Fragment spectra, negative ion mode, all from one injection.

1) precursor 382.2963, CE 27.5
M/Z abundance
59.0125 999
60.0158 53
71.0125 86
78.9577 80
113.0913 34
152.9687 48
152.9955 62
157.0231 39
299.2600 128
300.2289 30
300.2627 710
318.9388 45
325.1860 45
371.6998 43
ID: Best ion formula, uncertain: C22H40NO4-.

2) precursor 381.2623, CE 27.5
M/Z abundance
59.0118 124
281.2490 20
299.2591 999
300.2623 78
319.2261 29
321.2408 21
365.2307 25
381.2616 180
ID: No formula scored well. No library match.

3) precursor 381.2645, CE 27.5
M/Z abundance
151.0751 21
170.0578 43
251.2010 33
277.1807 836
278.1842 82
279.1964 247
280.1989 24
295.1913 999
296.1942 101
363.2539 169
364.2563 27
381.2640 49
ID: Ion C22H37O5-, likely [M-H]- of C22H38O5; structure open. Class: Fatty Acyls. Estimated probability 0.99.
Peak formulas, by exact mass: 277.1807 C17H25O3- loss of C5H12O2; 279.1964 C17H27O3- loss of C5H10O2; 363.2539 C22H35O4- loss of H2O; 381.2640 C22H37O5- precursor

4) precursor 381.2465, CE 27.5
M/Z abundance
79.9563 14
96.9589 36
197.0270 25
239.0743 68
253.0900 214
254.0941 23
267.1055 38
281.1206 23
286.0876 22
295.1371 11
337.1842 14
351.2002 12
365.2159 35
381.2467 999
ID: Ion C22H37O3S-, likely [M-H]- of C22H38O3S; structure open.

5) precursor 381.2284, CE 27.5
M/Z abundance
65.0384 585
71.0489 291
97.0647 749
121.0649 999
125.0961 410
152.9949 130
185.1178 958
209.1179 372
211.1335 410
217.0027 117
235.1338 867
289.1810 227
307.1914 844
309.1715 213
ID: Ion formula C21H33O6-; adduct and structure open.

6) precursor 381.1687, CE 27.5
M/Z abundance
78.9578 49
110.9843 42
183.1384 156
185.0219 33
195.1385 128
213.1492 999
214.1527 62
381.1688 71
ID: No formula scored well. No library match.

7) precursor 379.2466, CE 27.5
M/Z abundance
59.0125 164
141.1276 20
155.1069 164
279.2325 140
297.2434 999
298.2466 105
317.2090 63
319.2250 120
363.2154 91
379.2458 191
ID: No formula scored well. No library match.

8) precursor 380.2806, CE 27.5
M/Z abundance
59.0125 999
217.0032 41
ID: Best ion formula, uncertain: C22H38NO4-.

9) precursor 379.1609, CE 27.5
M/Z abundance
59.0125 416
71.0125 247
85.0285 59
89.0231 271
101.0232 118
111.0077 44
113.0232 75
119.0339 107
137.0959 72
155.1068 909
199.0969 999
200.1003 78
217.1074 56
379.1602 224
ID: Best ion formula, uncertain: C16H27O10-. This spectrum alone may not be enough to confirm it.

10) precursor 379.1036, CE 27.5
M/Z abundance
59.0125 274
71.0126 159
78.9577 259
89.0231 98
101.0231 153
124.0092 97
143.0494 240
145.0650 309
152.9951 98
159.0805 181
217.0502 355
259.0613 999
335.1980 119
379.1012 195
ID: Ion C18H19O9-, likely [M-H]- of C18H20O9; structure open.

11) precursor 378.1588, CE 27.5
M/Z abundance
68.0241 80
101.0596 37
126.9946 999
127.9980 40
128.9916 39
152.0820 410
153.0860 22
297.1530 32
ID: Best ion formula, uncertain: C19H25ClN3O3-. Estimated probability 0.53.
Peak formulas, by exact mass: 126.9946 C4H2ClN3-•

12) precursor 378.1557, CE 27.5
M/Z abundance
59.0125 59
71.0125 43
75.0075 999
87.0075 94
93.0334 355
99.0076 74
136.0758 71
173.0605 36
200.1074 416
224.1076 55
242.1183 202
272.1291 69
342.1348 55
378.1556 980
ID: Ion C19H24NO7-, likely [M-H]- of C19H25NO7; structure open.

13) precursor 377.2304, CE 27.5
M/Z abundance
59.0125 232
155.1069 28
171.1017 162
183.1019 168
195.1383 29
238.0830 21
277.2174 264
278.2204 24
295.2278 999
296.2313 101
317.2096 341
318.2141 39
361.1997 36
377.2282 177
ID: Losses from the precursor: C2H4O2 to 317.2096. No formula scored well. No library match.

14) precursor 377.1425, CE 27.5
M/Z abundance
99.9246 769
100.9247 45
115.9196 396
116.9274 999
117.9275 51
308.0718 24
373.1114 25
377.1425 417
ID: Reads as iron adduct ion (FeC16H32NO3Cl-). Estimated probability 0.59.

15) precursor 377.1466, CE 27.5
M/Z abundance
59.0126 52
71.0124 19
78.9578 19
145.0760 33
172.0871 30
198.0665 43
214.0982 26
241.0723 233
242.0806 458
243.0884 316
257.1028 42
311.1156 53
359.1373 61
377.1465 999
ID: [M-H]- of C17H22N4O6, probably 4a,5-dihydroriboflavin, Cc1cc2c(cc1C)N(CC(O)C(O)C(O)CO)C1=NC(=O)NC(=O)C1N2. Class: Pteridines and derivatives. Estimated probability 0.76.
Peak formulas, by exact mass: 214.0982 C12H12N3O- loss of C5H9NO5; 241.0723 C11H13O6- loss of C6H8N4; 242.0806 C11H14O6-•; 243.0884 C11H15O6- loss of C6H6N4; 311.1156 C16H15N4O3- loss of CH6O3; 359.1373 C17H19N4O5- loss of H2O; 377.1465 C17H21N4O6- precursor
Candidates for C17H22N4O6 [M-H]-, with the chance of each: 4a,5-dihydroriboflavin, Cc1cc2c(cc1C)N(CC(O)C(O)C(O)CO)C1=NC(=O)NC(=O)C1N2 (0.76); something else (0.24)

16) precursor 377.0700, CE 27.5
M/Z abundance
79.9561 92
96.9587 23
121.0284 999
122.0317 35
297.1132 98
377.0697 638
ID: Best ion formula, uncertain: C18H17O7S-.

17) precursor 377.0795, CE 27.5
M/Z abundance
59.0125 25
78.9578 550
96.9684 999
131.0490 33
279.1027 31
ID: Ion C18H18O7P-, likely [M-H]- of C18H19O7P; structure open.

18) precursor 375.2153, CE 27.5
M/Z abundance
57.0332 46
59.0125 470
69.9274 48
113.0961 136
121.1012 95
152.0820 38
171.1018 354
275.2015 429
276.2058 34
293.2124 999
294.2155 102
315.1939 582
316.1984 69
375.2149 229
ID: No formula scored well. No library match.

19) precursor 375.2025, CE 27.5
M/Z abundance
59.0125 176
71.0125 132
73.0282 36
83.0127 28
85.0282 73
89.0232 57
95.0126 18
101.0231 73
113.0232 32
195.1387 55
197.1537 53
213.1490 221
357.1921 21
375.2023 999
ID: Losses from the precursor: C6H12O6 to 195.1387. Ranked ion formulas (unconfirmed): C19H27N4O4- 0.41. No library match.

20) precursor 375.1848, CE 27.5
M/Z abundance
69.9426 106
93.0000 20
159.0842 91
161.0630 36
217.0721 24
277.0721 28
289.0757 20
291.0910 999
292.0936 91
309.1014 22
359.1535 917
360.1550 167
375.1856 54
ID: Ranked ion formulas (unconfirmed): C18H31O6S- 0.17. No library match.

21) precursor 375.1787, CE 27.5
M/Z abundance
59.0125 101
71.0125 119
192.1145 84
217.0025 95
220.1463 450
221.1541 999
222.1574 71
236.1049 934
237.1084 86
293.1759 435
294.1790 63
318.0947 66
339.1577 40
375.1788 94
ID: No formula scored well. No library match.

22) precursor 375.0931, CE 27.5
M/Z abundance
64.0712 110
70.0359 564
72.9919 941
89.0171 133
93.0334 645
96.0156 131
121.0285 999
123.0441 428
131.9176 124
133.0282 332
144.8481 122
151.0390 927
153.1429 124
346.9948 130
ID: Ion C15H19O11-, likely [M-H]- of C15H20O11; structure open.

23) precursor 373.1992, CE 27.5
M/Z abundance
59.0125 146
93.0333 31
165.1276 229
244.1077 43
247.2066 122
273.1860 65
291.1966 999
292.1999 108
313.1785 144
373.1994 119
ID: Losses from the precursor: C2H4O2 to 313.1785. No formula scored well. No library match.

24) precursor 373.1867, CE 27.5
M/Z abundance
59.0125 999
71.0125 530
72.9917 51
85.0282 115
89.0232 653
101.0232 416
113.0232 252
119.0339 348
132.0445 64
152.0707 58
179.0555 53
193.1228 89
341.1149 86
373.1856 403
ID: Best ion formula, uncertain: C18H29O8-. This spectrum alone may not be enough to confirm it.

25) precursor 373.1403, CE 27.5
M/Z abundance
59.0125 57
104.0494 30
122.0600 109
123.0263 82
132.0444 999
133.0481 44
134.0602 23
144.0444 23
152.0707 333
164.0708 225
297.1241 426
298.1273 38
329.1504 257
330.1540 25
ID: Ion C19H21N2O6-, likely [M-H]- of C19H22N2O6; structure open.

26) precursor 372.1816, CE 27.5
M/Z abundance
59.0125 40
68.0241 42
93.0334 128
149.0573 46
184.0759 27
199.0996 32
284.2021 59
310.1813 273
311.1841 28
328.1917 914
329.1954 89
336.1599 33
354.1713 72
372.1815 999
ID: Ion C21H26NO5-, likely [M-H]- of C21H27NO5; structure open. Estimated probability 0.83.
Peak formulas, by exact mass: 284.2021 C19H26NO- loss of C2O4; 310.1813 C20H24NO2- loss of CH2O3; 328.1917 C20H26NO3- loss of CO2; 354.1713 C21H24NO4- loss of H2O; 372.1815 C21H26NO5- precursor

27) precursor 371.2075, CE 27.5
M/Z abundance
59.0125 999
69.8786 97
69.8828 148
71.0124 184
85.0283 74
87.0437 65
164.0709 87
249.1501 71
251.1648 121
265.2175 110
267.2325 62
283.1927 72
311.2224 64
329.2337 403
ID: Ion formula C19H31O7-; adduct and structure open.

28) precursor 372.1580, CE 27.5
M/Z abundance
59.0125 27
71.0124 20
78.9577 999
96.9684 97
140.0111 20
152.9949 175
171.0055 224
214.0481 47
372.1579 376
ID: Best ion formula, uncertain: C17H27NO6P-.

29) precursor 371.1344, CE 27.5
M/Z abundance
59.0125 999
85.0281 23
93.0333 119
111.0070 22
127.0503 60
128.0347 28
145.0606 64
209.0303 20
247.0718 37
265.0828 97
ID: Best ion formula, uncertain: C17H23O9-.

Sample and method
Species named by the depositors: Cucurbita moschata
MS platform: Q Exactive
Title: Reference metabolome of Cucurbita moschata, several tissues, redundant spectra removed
